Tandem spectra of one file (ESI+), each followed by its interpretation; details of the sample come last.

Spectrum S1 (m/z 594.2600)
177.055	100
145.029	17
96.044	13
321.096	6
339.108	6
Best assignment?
Small ions: 96.044 C5H6NO+. RT 3.0 min.

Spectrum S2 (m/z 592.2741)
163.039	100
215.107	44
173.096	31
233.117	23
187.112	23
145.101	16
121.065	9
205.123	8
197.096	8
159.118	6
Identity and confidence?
Small ions: 145.101 C11H13+, 121.065 C8H9O+. RT 3.1 min.

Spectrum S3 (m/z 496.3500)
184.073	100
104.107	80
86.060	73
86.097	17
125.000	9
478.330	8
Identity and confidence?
Small ions: 104.107 C5H14NO+, 86.097 C5H12N+, 86.060 C4H8NO+. Possible markers: 104.107 (choline). RT 5.2 min.

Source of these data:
Sample origin: Cucumis melo
Mass spectrometer: q-exactive
Study design: Melon seeds were treated with Bacillus subtilis 3610 or left untreated, and the metabolome of the resulting adult plants was sampled by part (leaf, stem, root) for 3D molecular cartography. The design compares bacterized and control plants within each plant part.
Time: 45 days plant
Material: leaf
Treatment: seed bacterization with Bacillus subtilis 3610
Study: Bacterized plants 2 - control and 3610
